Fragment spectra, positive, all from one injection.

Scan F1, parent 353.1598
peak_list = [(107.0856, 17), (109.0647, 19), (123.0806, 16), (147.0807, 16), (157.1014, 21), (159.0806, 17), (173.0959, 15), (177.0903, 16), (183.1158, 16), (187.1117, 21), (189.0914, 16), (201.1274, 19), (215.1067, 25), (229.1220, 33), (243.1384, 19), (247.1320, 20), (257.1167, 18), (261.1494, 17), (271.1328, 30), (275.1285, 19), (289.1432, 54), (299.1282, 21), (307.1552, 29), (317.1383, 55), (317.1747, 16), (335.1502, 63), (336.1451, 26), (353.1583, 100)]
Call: Likely formula C18H24O7 ([M+H]+, ion C18H25O7+). Estimated probability 0.92. tR 5.2 min.
Peak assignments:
  107.0856: C8H11+
  109.0647: C7H9O+
  123.0806: C8H11O+
  147.0807: C10H11O+
  157.1014: C12H13+
  159.0806: C11H11O+
  173.0959: C12H13O+
  177.0903: C11H13O2+
  183.1158: C14H15+
  187.1117: C13H15O+
  189.0914: C12H13O2+
  201.1274: C14H17O+
  215.1067: C14H15O2+
  229.1220: C15H17O2+
  243.1384: C16H19O2+
  247.1320: C15H19O3+
  257.1167: C16H17O3+ (loss of C2H8O4)
  261.1494: C16H21O3+ (loss of C2H4O4)
  271.1328: C17H19O3+ (loss of CH6O4)
  275.1285: C16H19O4+ (loss of C2H6O3)
  289.1432: C17H21O4+ (loss of CH2O2 + H2O)
  299.1282: C18H19O4+ (loss of 3 H2O)
  317.1383: C18H21O5+ (loss of 2 H2O)
  353.1583: precursor

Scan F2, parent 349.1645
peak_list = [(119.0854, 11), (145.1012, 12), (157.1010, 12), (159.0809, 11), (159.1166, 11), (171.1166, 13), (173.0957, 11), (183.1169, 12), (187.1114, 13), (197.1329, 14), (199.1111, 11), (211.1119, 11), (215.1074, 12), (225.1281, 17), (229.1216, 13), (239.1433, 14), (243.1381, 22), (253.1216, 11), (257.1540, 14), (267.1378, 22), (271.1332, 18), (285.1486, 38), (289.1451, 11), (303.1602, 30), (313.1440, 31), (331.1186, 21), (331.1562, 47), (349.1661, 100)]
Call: Likely formula C19H24O6 ([M+H]+, ion C19H25O6+). Estimated probability 0.89. tR 5.4 min.
Peak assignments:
  119.0854: C9H11+
  145.1012: C11H13+
  157.1010: C12H13+
  159.0809: C11H11O+
  159.1166: C12H15+
  171.1166: C13H15+
  173.0957: C12H13O+
  183.1169: C14H15+
  187.1114: C13H15O+
  197.1329: C15H17+
  199.1111: C14H15O+
  211.1119: C15H15O+
  215.1074: C14H15O2+
  225.1281: C16H17O+
  229.1216: C15H17O2+
  239.1433: C17H19O+
  243.1381: C16H19O2+
  253.1216: C17H17O2+ (loss of C2H8O4)
  257.1540: C17H21O2+ (loss of C2H4O4)
  267.1378: C18H19O2+ (loss of CH6O4)
  271.1332: C17H19O3+ (loss of C2H6O3)
  285.1486: C18H21O3+ (loss of CH2O2 + H2O)
  303.1602: C18H23O4+ (loss of CH2O2)
  313.1440: C19H21O4+ (loss of 2 H2O)
  349.1661: precursor

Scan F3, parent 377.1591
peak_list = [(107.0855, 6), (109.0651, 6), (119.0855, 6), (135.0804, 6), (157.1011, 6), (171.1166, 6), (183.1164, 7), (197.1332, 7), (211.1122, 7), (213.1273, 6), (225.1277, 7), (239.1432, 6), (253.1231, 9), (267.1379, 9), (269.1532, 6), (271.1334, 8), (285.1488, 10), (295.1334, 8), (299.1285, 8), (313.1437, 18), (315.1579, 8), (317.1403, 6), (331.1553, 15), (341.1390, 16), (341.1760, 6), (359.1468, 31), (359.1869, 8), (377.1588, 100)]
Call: Composition C20H25O7+; not identified further. Estimated probability 1.00. tR 5.4 min.
Peak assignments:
  107.0855: C8H11+
  109.0651: C7H9O+
  119.0855: C9H11+
  135.0804: C9H11O+
  157.1011: C12H13+
  171.1166: C13H15+
  183.1164: C14H15+
  197.1332: C15H17+
  211.1122: C15H15O+
  213.1273: C15H17O+
  225.1277: C16H17O+
  239.1432: C17H19O+
  253.1231: C17H17O2+
  267.1379: C18H19O2+
  269.1532: C18H21O2+
  271.1334: C17H19O3+
  285.1488: C18H21O3+ (loss of C2H4O4)
  295.1334: C19H19O3+ (loss of CH6O4)
  299.1285: C18H19O4+ (loss of C2H6O3)
  313.1437: C19H21O4+ (loss of CH2O2 + H2O)
  341.1390: C20H21O5+ (loss of 2 H2O)
  377.1588: precursor

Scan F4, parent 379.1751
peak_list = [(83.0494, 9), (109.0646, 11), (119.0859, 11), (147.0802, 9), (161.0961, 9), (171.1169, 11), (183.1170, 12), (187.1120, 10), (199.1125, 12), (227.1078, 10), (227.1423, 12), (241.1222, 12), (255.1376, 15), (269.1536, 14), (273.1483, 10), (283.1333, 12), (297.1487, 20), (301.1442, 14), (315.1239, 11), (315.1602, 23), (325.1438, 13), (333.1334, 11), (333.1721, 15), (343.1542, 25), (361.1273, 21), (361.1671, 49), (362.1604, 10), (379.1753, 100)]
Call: Likely formula C20H26O7 ([M+H]+, ion C20H27O7+). Estimated probability 0.94. tR 5.2 min.
Peak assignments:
  83.0494: C5H7O+
  109.0646: C7H9O+
  119.0859: C9H11+
  147.0802: C10H11O+
  161.0961: C11H13O+
  171.1169: C13H15+
  183.1170: C14H15+
  187.1120: C13H15O+
  199.1125: C14H15O+
  227.1423: C16H19O+
  241.1222: C16H17O2+
  255.1376: C17H19O2+
  269.1536: C18H21O2+
  273.1483: C17H21O3+
  283.1333: C18H19O3+ (loss of C2H8O4)
  297.1487: C19H21O3+ (loss of CH6O4)
  301.1442: C18H21O4+ (loss of C2H6O3)
  315.1602: C19H23O4+ (loss of CH2O2 + H2O)
  325.1438: C20H21O4+ (loss of 3 H2O)
  333.1334: C18H21O6+ (loss of C2H6O)
  343.1542: C20H23O5+ (loss of 2 H2O)
  379.1753: precursor

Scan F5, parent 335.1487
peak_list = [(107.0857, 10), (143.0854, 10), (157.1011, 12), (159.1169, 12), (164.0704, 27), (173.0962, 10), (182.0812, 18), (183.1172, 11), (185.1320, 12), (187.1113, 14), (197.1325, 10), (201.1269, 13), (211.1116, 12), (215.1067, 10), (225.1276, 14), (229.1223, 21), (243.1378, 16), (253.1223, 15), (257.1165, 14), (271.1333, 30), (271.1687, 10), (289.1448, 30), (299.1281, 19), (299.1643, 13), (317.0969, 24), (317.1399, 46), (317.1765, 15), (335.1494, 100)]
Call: Likely formula C18H22O6 ([M+H]+, ion C18H23O6+). Estimated probability 0.74. tR 5.4 min.
Peak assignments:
  107.0857: C8H11+
  143.0854: C11H11+
  157.1011: C12H13+
  159.1169: C12H15+
  173.0962: C12H13O+
  183.1172: C14H15+
  185.1320: C14H17+
  187.1113: C13H15O+
  197.1325: C15H17+
  201.1269: C14H17O+
  211.1116: C15H15O+
  215.1067: C14H15O2+
  225.1276: C16H17O+
  229.1223: C15H17O2+
  243.1378: C16H19O2+ (loss of C2H4O4)
  253.1223: C17H17O2+ (loss of CH6O4)
  257.1165: C16H17O3+ (loss of C2H6O3)
  271.1333: C17H19O3+ (loss of CH2O2 + H2O)
  299.1281: C18H19O4+ (loss of 2 H2O)
  335.1494: precursor

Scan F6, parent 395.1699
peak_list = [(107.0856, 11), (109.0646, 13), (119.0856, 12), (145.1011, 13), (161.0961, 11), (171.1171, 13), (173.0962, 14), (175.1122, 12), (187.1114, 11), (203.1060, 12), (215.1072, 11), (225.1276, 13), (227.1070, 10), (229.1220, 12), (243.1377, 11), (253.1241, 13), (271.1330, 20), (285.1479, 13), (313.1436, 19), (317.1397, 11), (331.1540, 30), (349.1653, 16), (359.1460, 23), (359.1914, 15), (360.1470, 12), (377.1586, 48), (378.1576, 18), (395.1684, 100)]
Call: Likely formula C20H26O8 ([M+H]+, ion C20H27O8+). Estimated probability 0.88. tR 5.4 min.
Peak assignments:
  107.0856: C8H11+
  109.0646: C7H9O+
  119.0856: C9H11+
  145.1011: C11H13+
  161.0961: C11H13O+
  171.1171: C13H15+
  173.0962: C12H13O+
  175.1122: C12H15O+
  187.1114: C13H15O+
  203.1060: C13H15O2+
  215.1072: C14H15O2+
  225.1276: C16H17O+
  227.1070: C15H15O2+
  229.1220: C15H17O2+
  243.1377: C16H19O2+
  271.1330: C17H19O3+
  285.1479: C18H21O3+
  313.1436: C19H21O4+ (loss of CH6O4)
  331.1540: C19H23O5+ (loss of CH2O2 + H2O)
  349.1653: C19H25O6+ (loss of CH2O2)
  377.1586: C20H25O7+ (loss of H2O)
  395.1684: precursor

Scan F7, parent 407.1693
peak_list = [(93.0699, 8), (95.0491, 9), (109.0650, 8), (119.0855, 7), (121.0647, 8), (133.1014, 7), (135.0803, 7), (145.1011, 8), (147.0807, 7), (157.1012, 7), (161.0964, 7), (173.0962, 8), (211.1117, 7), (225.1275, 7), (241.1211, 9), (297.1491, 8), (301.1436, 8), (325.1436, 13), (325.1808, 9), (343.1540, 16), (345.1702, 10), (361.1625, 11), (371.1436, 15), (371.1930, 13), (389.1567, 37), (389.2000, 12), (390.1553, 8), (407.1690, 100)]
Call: Best ion formula, uncertain: C21H27O8+. Estimated probability 0.89. tR 5.3 min.
Peak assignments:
  93.0699: C7H9+
  95.0491: C6H7O+
  109.0650: C7H9O+
  119.0855: C9H11+
  121.0647: C8H9O+
  133.1014: C10H13+
  135.0803: C9H11O+
  145.1011: C11H13+
  147.0807: C10H11O+
  157.1012: C12H13+
  161.0964: C11H13O+
  173.0962: C12H13O+
  211.1117: C15H15O+
  225.1275: C16H17O+
  297.1491: C19H21O3+
  301.1436: C18H21O4+
  325.1436: C20H21O4+ (loss of CH6O4)
  343.1540: C20H23O5+ (loss of CH2O2 + H2O)
  345.1702: C20H25O5+ (loss of CH2O3)
  407.1690: precursor

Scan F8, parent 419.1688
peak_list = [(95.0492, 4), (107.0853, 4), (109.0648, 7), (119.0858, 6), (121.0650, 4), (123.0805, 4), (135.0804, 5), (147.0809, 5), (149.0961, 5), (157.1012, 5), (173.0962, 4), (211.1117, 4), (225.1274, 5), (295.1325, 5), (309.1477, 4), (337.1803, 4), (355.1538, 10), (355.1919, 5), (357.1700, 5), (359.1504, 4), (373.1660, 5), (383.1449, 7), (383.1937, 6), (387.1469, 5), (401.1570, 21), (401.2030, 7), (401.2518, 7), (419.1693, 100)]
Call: Composition C22H27O8+; not identified further. Estimated probability 0.93. tR 5.4 min.
Peak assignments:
  95.0492: C6H7O+
  107.0853: C8H11+
  109.0648: C7H9O+
  119.0858: C9H11+
  121.0650: C8H9O+
  123.0805: C8H11O+
  135.0804: C9H11O+
  147.0809: C10H11O+
  149.0961: C10H13O+
  157.1012: C12H13+
  173.0962: C12H13O+
  211.1117: C15H15O+
  225.1274: C16H17O+
  295.1325: C19H19O3+
  309.1477: C20H21O3+
  355.1538: C21H23O5+ (loss of CH2O2 + H2O)
  357.1700: C21H25O5+ (loss of CH2O3)
  419.1693: precursor

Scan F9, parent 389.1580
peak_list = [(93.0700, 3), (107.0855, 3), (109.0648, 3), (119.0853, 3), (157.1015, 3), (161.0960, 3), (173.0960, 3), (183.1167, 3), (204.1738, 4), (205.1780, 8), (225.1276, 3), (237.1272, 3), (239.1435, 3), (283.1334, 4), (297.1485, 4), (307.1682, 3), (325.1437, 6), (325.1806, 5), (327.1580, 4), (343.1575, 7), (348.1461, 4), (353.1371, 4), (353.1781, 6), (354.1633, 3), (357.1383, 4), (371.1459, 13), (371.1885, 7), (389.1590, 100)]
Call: Best ion formula, uncertain: C19H26NaO7+. A better scan would help confirm this. Estimated probability 0.86. tR 5.3 min.
Peak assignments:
  93.0700: C7H9+
  107.0855: C8H11+
  109.0648: C7H9O+
  119.0853: C9H11+
  157.1015: C12H13+
  161.0960: C11H13O+
  173.0960: C12H13O+
  183.1167: C14H15+
  225.1276: C16H17O+
  237.1272: C17H17O+
  239.1435: C17H19O+
  283.1334: C18H19O3+
  297.1485: C19H21O3+ (loss of H5NaO4)
  371.1459: C19H24NaO6+ (loss of H2O)
  389.1590: precursor

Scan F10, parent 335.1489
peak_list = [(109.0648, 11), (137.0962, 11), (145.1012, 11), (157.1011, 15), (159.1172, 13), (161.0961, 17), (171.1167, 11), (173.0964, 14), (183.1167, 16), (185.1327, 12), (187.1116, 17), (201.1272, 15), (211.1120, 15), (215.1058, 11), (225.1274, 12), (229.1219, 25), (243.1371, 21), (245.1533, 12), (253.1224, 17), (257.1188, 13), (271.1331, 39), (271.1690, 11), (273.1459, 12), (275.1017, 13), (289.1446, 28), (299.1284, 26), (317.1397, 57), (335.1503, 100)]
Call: Likely formula C18H22O6 ([M+H]+, ion C18H23O6+). Estimated probability 0.73. tR 5.3 min.
Peak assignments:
  109.0648: C7H9O+
  137.0962: C9H13O+
  145.1012: C11H13+
  157.1011: C12H13+
  159.1172: C12H15+
  161.0961: C11H13O+
  171.1167: C13H15+
  173.0964: C12H13O+
  183.1167: C14H15+
  185.1327: C14H17+
  187.1116: C13H15O+
  201.1272: C14H17O+
  211.1120: C15H15O+
  215.1058: C14H15O2+
  225.1274: C16H17O+
  229.1219: C15H17O2+
  243.1371: C16H19O2+ (loss of C2H4O4)
  245.1533: C16H21O2+ (loss of C2H2O4)
  253.1224: C17H17O2+ (loss of CH6O4)
  271.1331: C17H19O3+ (loss of CH2O2 + H2O)
  299.1284: C18H19O4+ (loss of 2 H2O)
  335.1503: precursor

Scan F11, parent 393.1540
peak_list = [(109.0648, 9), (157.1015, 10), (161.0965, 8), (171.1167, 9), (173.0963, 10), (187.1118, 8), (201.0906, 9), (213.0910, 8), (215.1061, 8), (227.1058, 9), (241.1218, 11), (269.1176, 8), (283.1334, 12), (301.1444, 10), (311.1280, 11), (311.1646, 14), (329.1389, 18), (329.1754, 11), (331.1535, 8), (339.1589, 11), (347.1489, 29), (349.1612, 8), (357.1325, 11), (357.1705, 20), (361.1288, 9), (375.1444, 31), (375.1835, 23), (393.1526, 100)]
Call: Likely formula C20H24O8 ([M+H]+, ion C20H25O8+). Estimated probability 0.86. tR 5.3 min.
Peak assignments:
  109.0648: C7H9O+
  157.1015: C12H13+
  161.0965: C11H13O+
  171.1167: C13H15+
  173.0963: C12H13O+
  187.1118: C13H15O+
  201.0906: C13H13O2+
  213.0910: C14H13O2+
  215.1061: C14H15O2+
  227.1058: C15H15O2+
  241.1218: C16H17O2+
  269.1176: C17H17O3+
  283.1334: C18H19O3+
  301.1444: C18H21O4+ (loss of C2H4O4)
  311.1280: C19H19O4+ (loss of CH6O4)
  329.1389: C19H21O5+ (loss of CH2O2 + H2O)
  331.1535: C19H23O5+ (loss of CH2O3)
  347.1489: C19H23O6+ (loss of CH2O2)
  357.1325: C20H21O6+ (loss of 2 H2O)
  361.1288: C19H21O7+ (loss of CH4O)
  375.1444: C20H23O7+ (loss of H2O)
  393.1526: precursor

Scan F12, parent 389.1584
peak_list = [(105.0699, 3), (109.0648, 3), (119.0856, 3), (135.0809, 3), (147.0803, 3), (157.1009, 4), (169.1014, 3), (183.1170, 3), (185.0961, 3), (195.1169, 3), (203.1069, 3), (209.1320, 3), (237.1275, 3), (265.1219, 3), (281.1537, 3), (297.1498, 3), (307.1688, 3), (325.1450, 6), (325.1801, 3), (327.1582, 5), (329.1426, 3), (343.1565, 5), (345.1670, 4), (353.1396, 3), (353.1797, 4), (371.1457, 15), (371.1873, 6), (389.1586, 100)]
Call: Best ion formula, uncertain: C21H25O7+. Possibly formed in the source. Estimated probability 0.86. tR 5.4 min.
Peak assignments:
  105.0699: C8H9+
  109.0648: C7H9O+
  119.0856: C9H11+
  135.0809: C9H11O+
  147.0803: C10H11O+
  157.1009: C12H13+
  169.1014: C13H13+
  183.1170: C14H15+
  185.0961: C13H13O+
  195.1169: C15H15+
  203.1069: C13H15O2+
  209.1320: C16H17+
  237.1275: C17H17O+
  265.1219: C18H17O2+
  281.1537: C19H21O2+
  327.1582: C20H23O4+ (loss of CH2O3)
  353.1396: C21H21O5+ (loss of 2 H2O)
  389.1586: precursor

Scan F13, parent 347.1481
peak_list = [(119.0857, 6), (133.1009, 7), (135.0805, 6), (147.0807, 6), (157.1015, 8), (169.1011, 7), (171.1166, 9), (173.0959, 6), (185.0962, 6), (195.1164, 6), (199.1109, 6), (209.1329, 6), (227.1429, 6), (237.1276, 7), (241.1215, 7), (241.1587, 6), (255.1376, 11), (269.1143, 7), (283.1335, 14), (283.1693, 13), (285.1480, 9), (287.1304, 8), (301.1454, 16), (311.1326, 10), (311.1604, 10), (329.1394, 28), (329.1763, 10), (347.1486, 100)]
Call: Likely formula C19H22O6 ([M+H]+, ion C19H23O6+). Estimated probability 0.77. tR 5.5 min.
Peak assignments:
  119.0857: C9H11+
  133.1009: C10H13+
  135.0805: C9H11O+
  147.0807: C10H11O+
  157.1015: C12H13+
  169.1011: C13H13+
  171.1166: C13H15+
  173.0959: C12H13O+
  185.0962: C13H13O+
  195.1164: C15H15+
  199.1109: C14H15O+
  209.1329: C16H17+
  227.1429: C16H19O+
  237.1276: C17H17O+
  241.1215: C16H17O2+
  241.1587: C17H21O+
  255.1376: C17H19O2+ (loss of C2H4O4)
  283.1335: C18H19O3+ (loss of CH2O2 + H2O)
  285.1480: C18H21O3+ (loss of CH2O3)
  329.1394: C19H21O5+ (loss of H2O)
  347.1486: precursor
Structure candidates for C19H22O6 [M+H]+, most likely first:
  Gibberellic acid, C=C1CC23CC1(O)CCC2C12C=CC(O)C(C)(C(=O)O1)C2C3C(=O)O, p=0.17
  Ponalactone A, CC(C)C1OC(=O)C=C2C1=CC1OC(=O)C3(C)C(O)C4OC4C2(C)C13, p=0.06
  something else, p=0.77

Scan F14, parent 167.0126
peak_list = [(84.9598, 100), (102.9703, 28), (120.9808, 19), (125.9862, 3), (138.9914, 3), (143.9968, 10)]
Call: Likely inorganic or metal-containing ion. Estimated probability 0.80. tR 5.3 min.

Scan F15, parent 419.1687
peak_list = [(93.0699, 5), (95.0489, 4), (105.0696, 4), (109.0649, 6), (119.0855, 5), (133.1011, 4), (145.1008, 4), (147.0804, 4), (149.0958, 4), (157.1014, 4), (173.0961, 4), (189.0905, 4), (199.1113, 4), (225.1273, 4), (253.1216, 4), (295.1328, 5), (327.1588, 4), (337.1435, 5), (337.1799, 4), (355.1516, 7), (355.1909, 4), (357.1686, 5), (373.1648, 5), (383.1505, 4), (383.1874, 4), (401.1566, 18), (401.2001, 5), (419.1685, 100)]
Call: Best ion formula, uncertain: C22H27O8+. Estimated probability 0.73. tR 5.3 min.
Peak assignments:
  93.0699: C7H9+
  95.0489: C6H7O+
  105.0696: C8H9+
  109.0649: C7H9O+
  119.0855: C9H11+
  133.1011: C10H13+
  145.1008: C11H13+
  147.0804: C10H11O+
  149.0958: C10H13O+
  157.1014: C12H13+
  173.0961: C12H13O+
  189.0905: C12H13O2+
  199.1113: C14H15O+
  225.1273: C16H17O+
  253.1216: C17H17O2+
  295.1328: C19H19O3+
  327.1588: C20H23O4+ (loss of C2H4O4)
  337.1435: C21H21O4+ (loss of CH6O4)
  357.1686: C21H25O5+ (loss of CH2O3)
  373.1648: C21H25O6+ (loss of CH2O2)
  419.1685: precursor

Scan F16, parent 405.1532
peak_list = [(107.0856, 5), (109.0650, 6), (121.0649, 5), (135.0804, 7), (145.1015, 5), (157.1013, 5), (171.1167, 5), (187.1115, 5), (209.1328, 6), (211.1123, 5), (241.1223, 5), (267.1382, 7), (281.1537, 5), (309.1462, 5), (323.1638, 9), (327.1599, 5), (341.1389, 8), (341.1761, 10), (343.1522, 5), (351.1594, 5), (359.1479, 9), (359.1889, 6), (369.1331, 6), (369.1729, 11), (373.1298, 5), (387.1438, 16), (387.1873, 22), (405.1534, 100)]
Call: Composition C21H25O8+; not identified further. A better scan would help confirm this. Estimated probability 0.93. tR 5.3 min.
Peak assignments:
  107.0856: C8H11+
  109.0650: C7H9O+
  121.0649: C8H9O+
  135.0804: C9H11O+
  145.1015: C11H13+
  157.1013: C12H13+
  171.1167: C13H15+
  187.1115: C13H15O+
  209.1328: C16H17+
  211.1123: C15H15O+
  241.1223: C16H17O2+
  267.1382: C18H19O2+
  281.1537: C19H21O2+
  327.1599: C20H23O4+ (loss of CH2O4)
  341.1389: C20H21O5+ (loss of CH2O2 + H2O)
  359.1479: C20H23O6+ (loss of CH2O2)
  369.1331: C21H21O6+ (loss of 2 H2O)
  387.1438: C21H23O7+ (loss of H2O)
  405.1534: precursor

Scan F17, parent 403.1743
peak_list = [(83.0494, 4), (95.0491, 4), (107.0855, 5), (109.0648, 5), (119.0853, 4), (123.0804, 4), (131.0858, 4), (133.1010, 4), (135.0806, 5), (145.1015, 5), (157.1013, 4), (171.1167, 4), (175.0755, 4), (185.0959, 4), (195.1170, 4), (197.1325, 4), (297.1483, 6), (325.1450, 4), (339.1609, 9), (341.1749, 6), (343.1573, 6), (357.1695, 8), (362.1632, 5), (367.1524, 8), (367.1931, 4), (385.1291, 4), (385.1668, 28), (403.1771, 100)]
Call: Best ion formula, uncertain: C22H27O7+. A better scan would help confirm this. Estimated probability 0.82. tR 5.2 min.
Peak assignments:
  83.0494: C5H7O+
  95.0491: C6H7O+
  107.0855: C8H11+
  109.0648: C7H9O+
  119.0853: C9H11+
  123.0804: C8H11O+
  131.0858: C10H11+
  133.1010: C10H13+
  135.0806: C9H11O+
  145.1015: C11H13+
  157.1013: C12H13+
  171.1167: C13H15+
  175.0755: C11H11O2+
  185.0959: C13H13O+
  195.1170: C15H15+
  197.1325: C15H17+
  297.1483: C19H21O3+
  341.1749: C21H25O4+ (loss of CH2O3)
  357.1695: C21H25O5+ (loss of CH2O2)
  403.1771: precursor

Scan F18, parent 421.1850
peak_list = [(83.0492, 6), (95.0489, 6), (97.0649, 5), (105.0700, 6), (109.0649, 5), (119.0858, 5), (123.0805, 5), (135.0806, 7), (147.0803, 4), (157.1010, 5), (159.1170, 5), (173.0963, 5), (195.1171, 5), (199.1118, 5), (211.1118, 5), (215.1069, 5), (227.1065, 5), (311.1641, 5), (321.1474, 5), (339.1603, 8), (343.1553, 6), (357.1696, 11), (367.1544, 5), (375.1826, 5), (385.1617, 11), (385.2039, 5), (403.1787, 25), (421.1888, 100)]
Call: Neutral losses: 3 H2O to 367.1544, CH2O2 + H2O to 357.1696. Low-mass fragments fit 159.1170 C12H15+, 157.1010 C12H13+, 135.0806 C9H11O+, 123.0805 C8H11O+, 119.0858 C9H11+, 109.0649 C7H9O+, 105.0700 C8H9+, 97.0649 C6H9O+, 95.0489 C6H7O+, 83.0492 C5H7O+. No formula scored well. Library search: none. tR 5.4 min.

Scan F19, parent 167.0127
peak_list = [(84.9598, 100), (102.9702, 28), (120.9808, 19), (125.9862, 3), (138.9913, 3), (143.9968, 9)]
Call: Likely inorganic or metal-containing ion. Estimated probability 0.80. tR 5.2 min.

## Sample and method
Source given for the study: environmental samples
Mass spectrometer: Q Exactive
Study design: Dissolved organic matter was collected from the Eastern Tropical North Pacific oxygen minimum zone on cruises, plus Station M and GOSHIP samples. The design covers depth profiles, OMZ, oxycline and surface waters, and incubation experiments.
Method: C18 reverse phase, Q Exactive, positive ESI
Setting: oxycline
Material: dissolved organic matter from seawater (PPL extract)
Extract: solid phase extraction (PPL), methanol
Data set: Lab ETNP 2017 and 2018
Keywords: DOM, marine metabolomes
